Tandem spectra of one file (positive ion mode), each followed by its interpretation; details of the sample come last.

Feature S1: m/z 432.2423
mz[70.0649]=13 C4H8N+,mz[81.0696]=5 C6H9+,mz[95.0852]=4 C7H11+,mz[100.0213]=19 C4H6NS+
mz[125.0958]=5 C8H13O+,mz[146.0269]=100 C5H8NO2S+,mz[201.0943]=8 C10H17O2S+,mz[228.1054]=34 C11H18NO2S+
mz[244.1368]=11 C12H22NO2S+,mz[293.2115]=26 C18H29O3+,mz[314.1422]=6 C15H24NO4S+,mz[414.2314]=9 C21H36NO5S+
mz[432.2406]=5 C21H38NO6S+ precursor
Interpretation: C21H38NO6S+; most likely C21H37NO6S as [M+H]+. No structure assigned. This scan alone may not settle the call. Confidence 0.84. tR 7.1 min.
Ranked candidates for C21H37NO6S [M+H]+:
  CCCCCC(O)C(C=CC(=O)CCCCCCCC(=O)O)SCC(N)C(=O)O (in silico) (10%)
  CCCCCC1OC1C(CC(=O)CCCCCCCC(=O)O)SCC(N)C(=O)O (in silico) (6%)
  something else (84%)

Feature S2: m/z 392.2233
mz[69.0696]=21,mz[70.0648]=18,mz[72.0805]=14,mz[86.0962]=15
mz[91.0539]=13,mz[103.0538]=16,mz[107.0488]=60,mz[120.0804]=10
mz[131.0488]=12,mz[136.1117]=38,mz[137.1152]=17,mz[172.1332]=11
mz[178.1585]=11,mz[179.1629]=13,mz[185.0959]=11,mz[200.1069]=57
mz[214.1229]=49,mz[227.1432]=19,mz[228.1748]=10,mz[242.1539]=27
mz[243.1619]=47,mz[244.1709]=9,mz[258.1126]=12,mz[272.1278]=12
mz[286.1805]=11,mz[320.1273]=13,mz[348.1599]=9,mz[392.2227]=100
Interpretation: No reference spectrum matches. Formula candidates: C25H30NO3+, score 0.83. Assuming C25H30NO3+: fragment formulas: 348.1599 C22H22NO3+, 320.1273 C20H18NO3+, 286.1805 C18H24NO2+, 272.1278 C16H18NO3+, 258.1126 C15H16NO3+, 242.1539 C16H20NO+, 228.1748 C16H22N+, 227.1432 C16H19O+, 214.1229 C14H16NO+, 200.1069 C13H14NO+, 185.0959 C13H13O+, 178.1585 C12H20N+, 172.1332 C9H18NO2+, 136.1117 C9H14N+, 131.0488 C9H7O+, 120.0804 C8H10N+, 107.0488 C7H7O+, 103.0538 C8H7+, 91.0539 C7H7+, 86.0962 C5H12N+, 72.0805 C4H10N+, 70.0648 C4H8N+, 69.0696 C5H9+. tR 6.9 min.

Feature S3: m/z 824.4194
mz[113.1078]=21 C6H13N2+,mz[120.0816]=43 C8H10N+,mz[132.0663]=12 C5H10NO3+,mz[141.1030]=16 C7H13N2O+
mz[159.1143]=17,mz[213.1256]=9 C13H18NaO+,mz[233.1666]=18,mz[249.1246]=19 C16H18NaO+
mz[259.1099]=13 C17H16NaO+,mz[261.1637]=15,mz[267.1363]=11,mz[269.2050]=21
mz[301.0951]=17 C17H14N2NaO2+,mz[302.0983]=11,mz[333.0600]=10,mz[346.1430]=31
mz[357.1589]=60,mz[358.1618]=41,mz[359.1644]=33,mz[362.2124]=31
mz[399.2076]=72,mz[417.2188]=54,mz[420.2563]=17,mz[427.2032]=42
mz[445.2138]=100,mz[468.2141]=57,mz[558.2988]=47,mz[732.1989]=15
Interpretation: Ion formula probably C39H59N7NaO11+. Another ion of the same compound would help confirm this. Confidence 0.51. tR 7.1 min.

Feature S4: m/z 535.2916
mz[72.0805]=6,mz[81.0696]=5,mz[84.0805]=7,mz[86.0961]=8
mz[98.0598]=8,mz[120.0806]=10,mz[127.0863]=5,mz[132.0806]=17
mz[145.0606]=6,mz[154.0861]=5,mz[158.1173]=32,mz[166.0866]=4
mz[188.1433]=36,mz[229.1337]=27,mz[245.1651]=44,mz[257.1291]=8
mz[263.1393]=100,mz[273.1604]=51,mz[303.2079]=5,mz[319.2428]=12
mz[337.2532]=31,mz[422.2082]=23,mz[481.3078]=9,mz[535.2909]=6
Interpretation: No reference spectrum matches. No formula scored well. Low-mass fragments fit 145.0606 C5H9N2O3+, 132.0806 C9H10N+, 120.0806 C8H10N+, 86.0961 C5H12N+, 84.0805 C5H10N+, 72.0805 C4H10N+. tR 7.1 min.

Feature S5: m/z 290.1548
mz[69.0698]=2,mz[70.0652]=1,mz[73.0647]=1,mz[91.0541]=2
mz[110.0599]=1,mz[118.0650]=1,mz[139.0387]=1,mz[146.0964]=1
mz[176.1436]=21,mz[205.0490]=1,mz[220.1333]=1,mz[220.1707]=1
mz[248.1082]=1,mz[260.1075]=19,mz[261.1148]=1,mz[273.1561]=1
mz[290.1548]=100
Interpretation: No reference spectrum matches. Formula candidates: C20H20NO+, score 0.85. If right, neutral C20H19NO, [M+H]+. Assuming C20H20NO+: main product ions: 260.1075 C18H14NO+, 248.1082 C17H14NO+, 146.0964 C10H12N+, 118.0650 C8H8N+, 110.0599 C6H8NO+, 91.0541 C7H7+, 73.0647 C4H9O+, 70.0652 C4H8N+, 69.0698 C5H9+. tR 7.0 min.

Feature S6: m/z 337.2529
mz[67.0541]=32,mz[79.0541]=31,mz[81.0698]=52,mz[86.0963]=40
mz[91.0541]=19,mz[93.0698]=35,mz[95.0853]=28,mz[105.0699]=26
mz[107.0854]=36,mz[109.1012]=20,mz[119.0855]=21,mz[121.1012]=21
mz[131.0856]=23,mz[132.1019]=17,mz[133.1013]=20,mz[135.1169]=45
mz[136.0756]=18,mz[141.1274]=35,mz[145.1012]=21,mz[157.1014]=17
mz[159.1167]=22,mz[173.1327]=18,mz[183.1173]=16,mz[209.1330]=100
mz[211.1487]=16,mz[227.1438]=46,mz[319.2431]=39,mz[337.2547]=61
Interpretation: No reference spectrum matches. No formula scored well. Neutral losses: H2O to 319.2431. Low-mass fragments fit 173.1327 C13H17+, 159.1167 C12H15+, 157.1014 C12H13+, 145.1012 C11H13+, 141.1274 C9H17O+, 136.0756 C8H10NO+, 135.1169 C10H15+, 133.1013 C10H13+, 132.1019 C6H14NO2+, 131.0856 C10H11+, 121.1012 C9H13+, 119.0855 C9H11+, 109.1012 C8H13+, 107.0854 C8H11+, 105.0699 C8H9+, 95.0853 C7H11+, 93.0698 C7H9+, 91.0541 C7H7+, 86.0963 C5H12N+, 81.0698 C6H9+, 79.0541 C6H7+, 67.0541 C5H7+. Commonly read as 136.0756 (tyrosine immonium), 91.0541 (benzyl or tropylium), 86.0963 (leucine or isoleucine immonium), though other structures fit. tR 7.0 min.

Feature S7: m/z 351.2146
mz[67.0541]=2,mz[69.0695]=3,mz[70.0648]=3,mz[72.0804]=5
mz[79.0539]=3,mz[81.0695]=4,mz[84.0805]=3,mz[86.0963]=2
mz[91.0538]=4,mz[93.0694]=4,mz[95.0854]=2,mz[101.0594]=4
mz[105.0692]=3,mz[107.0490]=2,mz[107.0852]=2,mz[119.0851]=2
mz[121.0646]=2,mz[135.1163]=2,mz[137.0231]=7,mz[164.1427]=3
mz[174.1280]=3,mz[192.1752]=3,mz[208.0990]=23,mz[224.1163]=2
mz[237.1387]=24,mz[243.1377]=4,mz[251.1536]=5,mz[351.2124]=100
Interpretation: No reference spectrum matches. No formula scored well. Low-mass fragments fit 174.1280 C12H16N+, 135.1163 C10H15+, 121.0646 C8H9O+, 119.0851 C9H11+, 107.0852 C8H11+, 107.0490 C7H7O+, 95.0854 C7H11+, 93.0694 C7H9+, 91.0538 C7H7+, 86.0963 C5H12N+, 84.0805 C5H10N+, 81.0695 C6H9+, 79.0539 C6H7+, 72.0804 C4H10N+, 70.0648 C4H8N+, 69.0695 C5H9+, 67.0541 C5H7+. Commonly read as 91.0538 (benzyl or tropylium), though other structures fit. tR 6.8 min.

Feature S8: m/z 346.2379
mz[67.0542]=5 C5H7+,mz[69.0699]=5 C5H9+,mz[72.0808]=5 C4H10N+,mz[79.0543]=4 C6H7+
mz[81.0699]=10 C6H9+,mz[91.0543]=22 C7H7+,mz[93.0699]=6 C7H9+,mz[95.0856]=6 C7H11+
mz[103.0543]=4 C8H7+,mz[105.0700]=6 C8H9+,mz[107.0856]=7 C8H11+,mz[109.1013]=13 C8H13+
mz[120.0809]=60 C8H10N+,mz[121.1012]=6 C9H13+,mz[123.1170]=4 C9H15+,mz[131.0493]=6 C9H7O+
mz[132.0810]=5 C9H10N+,mz[137.0235]=5 C7H5O3+,mz[147.0918]=12,mz[166.0864]=9 C9H12NO2+
mz[174.1280]=80 C12H16N+,mz[220.1337]=100 C13H18NO2+,mz[254.2120]=6 C15H28NO2+,mz[257.1036]=7
Interpretation: C21H32NO3+; most likely C21H31NO3 as [M+H]+. No structure assigned. Confidence 0.76. tR 6.9 min.

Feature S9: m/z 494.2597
mz[69.0334]=100 C4H5O+,mz[70.0651]=37,mz[72.0807]=25,mz[84.0807]=28
mz[86.0599]=10,mz[86.0963]=14,mz[87.0440]=19 C4H7O2+,mz[120.0809]=9
mz[128.0706]=18,mz[129.1020]=10,mz[136.0757]=14,mz[137.0235]=40 C7H5O3+
mz[155.0703]=20 C8H11O3+,mz[165.0552]=17 C9H9O3+,mz[182.0814]=20 C9H12NO3+,mz[188.0716]=8 C11H10NO2+
mz[192.1751]=9 C13H22N+,mz[217.2031]=9,mz[223.1456]=10,mz[226.1599]=25 C16H20N+
mz[259.1183]=11 C12H19O6+,mz[266.1556]=19,mz[269.1512]=13,mz[290.1780]=9
mz[308.2216]=10 C18H30NO3+,mz[335.2368]=12,mz[336.1813]=25,mz[422.3028]=15
Interpretation: Ion formula C22H40NO11+; adduct and structure open. This scan alone may not settle the call. Confidence 0.91. tR 6.9 min.

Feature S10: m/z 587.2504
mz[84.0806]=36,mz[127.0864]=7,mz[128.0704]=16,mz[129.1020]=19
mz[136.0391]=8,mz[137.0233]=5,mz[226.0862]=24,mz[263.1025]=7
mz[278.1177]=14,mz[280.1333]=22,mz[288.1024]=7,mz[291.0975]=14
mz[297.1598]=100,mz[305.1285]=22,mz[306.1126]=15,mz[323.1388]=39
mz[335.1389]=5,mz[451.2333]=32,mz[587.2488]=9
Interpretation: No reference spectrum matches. No formula scored well. Low-mass fragments fit 129.1020 C6H13N2O+, 128.0704 C6H10NO2+, 127.0864 C6H11N2O+, 84.0806 C5H10N+. Commonly read as 84.0806 (lysine or pipecolate immonium), though other structures fit. tR 6.9 min.

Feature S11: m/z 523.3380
mz[76.0390]=11 C2H6NO2+,mz[112.0753]=4 C6H10NO+,mz[114.0546]=22 C5H8NO2+,mz[133.0604]=31 C4H9N2O3+
mz[199.1476]=4 C15H19+,mz[209.1323]=11 C16H17+,mz[211.1482]=5 C16H19+,mz[213.1636]=9 C16H21+
mz[215.1025]=6 C9H15N2O4+,mz[223.1480]=5 C17H19+,mz[225.1636]=5 C17H21+,mz[227.1428]=10 C16H19O+
mz[227.1791]=5 C17H23+,mz[229.1579]=5 C16H21O+,mz[255.1741]=5 C18H23O+,mz[293.2262]=14
mz[295.2053]=7,mz[295.2422]=12 C22H31+,mz[319.2418]=44,mz[335.2374]=4
mz[337.2523]=92,mz[355.2625]=5 C24H35O2+,mz[366.2791]=19 C25H36NO+,mz[394.2740]=100 C26H36NO2+
mz[412.2849]=30 C26H38NO3+,mz[469.3054]=20 C28H41N2O4+,mz[487.3163]=8 C28H43N2O5+
Interpretation: Likely CC(CCC(=O)NCC(=O)NCC(=O)O)C1CCC2C3C(O)CC4CC(O)CCC4(C)C3CC(O)C12C or a close isomer (C28H46N2O7, [M+H]+). Confidence 0.84. tR 7.1 min.
Ranked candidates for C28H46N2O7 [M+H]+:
  CC(CCC(=O)NCC(=O)NCC(=O)O)C1CCC2C3C(O)CC4CC(O)CCC4(C)C3CC(O)C12C (45%)
  something else (55%)

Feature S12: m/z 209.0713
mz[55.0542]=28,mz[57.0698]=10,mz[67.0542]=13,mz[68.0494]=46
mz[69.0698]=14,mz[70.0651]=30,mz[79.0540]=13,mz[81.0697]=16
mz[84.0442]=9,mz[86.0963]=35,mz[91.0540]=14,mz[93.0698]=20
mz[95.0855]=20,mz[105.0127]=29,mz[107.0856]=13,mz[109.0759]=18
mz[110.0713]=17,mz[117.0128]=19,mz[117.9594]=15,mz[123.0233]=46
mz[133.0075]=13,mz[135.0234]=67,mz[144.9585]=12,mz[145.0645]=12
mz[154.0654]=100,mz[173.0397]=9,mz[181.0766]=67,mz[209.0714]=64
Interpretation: Ion formula probably C13H9N2O+. tR 7.0 min.

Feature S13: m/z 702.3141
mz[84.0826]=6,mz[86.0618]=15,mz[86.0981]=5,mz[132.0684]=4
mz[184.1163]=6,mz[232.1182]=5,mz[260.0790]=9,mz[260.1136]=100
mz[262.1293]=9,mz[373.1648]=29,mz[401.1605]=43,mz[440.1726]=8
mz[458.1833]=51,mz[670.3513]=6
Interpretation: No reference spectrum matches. Formula candidates: C37H52NO8S2+, score 0.29. tR 6.9 min.

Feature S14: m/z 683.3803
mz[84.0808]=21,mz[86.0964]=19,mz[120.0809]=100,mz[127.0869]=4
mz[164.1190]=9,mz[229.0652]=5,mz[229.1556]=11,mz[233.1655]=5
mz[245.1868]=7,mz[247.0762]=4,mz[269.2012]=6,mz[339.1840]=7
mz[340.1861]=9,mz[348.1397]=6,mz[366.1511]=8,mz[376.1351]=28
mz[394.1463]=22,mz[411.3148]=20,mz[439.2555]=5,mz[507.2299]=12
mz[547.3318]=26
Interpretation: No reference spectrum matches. No formula scored well. Low-mass fragments fit 120.0809 C8H10N+, 86.0964 C5H12N+, 84.0808 C5H10N+. Commonly read as 120.0809 (phenylalanine immonium), 86.0964 (leucine or isoleucine immonium), 84.0808 (lysine or pipecolate immonium), though other structures fit. tR 7.0 min.

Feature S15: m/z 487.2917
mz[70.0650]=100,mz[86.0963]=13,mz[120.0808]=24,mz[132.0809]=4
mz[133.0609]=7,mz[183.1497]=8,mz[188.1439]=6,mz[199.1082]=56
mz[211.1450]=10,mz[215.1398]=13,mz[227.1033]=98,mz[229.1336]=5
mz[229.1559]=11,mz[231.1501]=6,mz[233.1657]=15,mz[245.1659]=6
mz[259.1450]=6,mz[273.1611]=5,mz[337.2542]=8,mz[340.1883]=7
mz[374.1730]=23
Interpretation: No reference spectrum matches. Formula candidates: C26H39N4O5+, score 0.08. Low-mass fragments fit 120.0808 C8H10N+, 86.0963 C5H12N+, 70.0650 C4H8N+. Commonly read as 120.0808 (phenylalanine immonium), 70.0650 (proline immonium), though other structures fit. tR 6.9 min.

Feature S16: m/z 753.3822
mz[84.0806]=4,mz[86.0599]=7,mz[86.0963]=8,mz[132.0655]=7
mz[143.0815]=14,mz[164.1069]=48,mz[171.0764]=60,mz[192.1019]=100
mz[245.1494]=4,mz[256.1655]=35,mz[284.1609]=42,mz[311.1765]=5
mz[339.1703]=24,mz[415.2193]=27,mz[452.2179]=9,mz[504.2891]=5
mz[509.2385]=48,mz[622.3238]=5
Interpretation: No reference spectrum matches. No formula scored well. Low-mass fragments fit 171.0764 C7H11N2O3+, 164.1069 C10H14NO+, 143.0815 C6H11N2O2+, 132.0655 C5H10NO3+, 86.0963 C5H12N+, 86.0599 C4H8NO+. tR 6.8 min.

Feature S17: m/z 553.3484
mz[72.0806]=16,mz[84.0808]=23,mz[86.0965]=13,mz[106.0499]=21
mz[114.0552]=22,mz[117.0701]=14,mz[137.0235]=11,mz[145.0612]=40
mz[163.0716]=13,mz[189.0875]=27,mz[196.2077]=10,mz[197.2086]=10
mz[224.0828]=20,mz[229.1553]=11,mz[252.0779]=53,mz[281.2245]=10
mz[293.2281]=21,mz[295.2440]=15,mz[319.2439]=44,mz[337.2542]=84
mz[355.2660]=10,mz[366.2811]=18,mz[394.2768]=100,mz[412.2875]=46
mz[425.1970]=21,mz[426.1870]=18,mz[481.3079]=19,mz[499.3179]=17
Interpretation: C29H49N2O8+; most likely C29H48N2O8 as [M+H]+. No structure assigned. tR 7.0 min.

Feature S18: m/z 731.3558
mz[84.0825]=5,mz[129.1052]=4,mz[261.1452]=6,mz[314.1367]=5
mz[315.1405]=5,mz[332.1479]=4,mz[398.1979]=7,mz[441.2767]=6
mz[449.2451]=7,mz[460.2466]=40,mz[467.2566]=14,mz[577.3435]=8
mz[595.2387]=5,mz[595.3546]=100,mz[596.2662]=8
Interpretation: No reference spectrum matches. Formula candidates: C41H51N2O10+, score 0.09. tR 7.0 min.

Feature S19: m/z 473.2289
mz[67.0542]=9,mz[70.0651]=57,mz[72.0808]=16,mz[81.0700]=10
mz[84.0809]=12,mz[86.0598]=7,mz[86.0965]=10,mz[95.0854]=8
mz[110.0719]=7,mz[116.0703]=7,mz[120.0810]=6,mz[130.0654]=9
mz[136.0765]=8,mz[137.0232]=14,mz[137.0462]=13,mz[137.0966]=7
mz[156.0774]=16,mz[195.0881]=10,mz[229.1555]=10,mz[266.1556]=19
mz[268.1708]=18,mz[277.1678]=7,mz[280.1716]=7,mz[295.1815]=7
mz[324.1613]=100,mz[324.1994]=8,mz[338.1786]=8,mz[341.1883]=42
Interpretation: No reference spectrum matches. No formula scored well. Low-mass fragments fit 137.0966 C9H13O+, 130.0654 C9H8N+, 120.0810 C8H10N+, 116.0703 C5H10NO2+, 95.0854 C7H11+, 86.0965 C5H12N+, 86.0598 C4H8NO+, 84.0809 C5H10N+, 81.0700 C6H9+, 72.0808 C4H10N+, 70.0651 C4H8N+, 67.0542 C5H7+. Commonly read as 70.0651 (proline immonium), though other structures fit. tR 7.1 min.

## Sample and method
Sample origin: Burkholderia
Acquired on: Orbitrap ID-X
Preparation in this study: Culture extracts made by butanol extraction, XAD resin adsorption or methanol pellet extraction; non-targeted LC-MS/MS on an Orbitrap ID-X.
Sample metadata: extract: butanol; method: Orbitrap ID-X LC-MS/MS; medium: 2S4G
Project: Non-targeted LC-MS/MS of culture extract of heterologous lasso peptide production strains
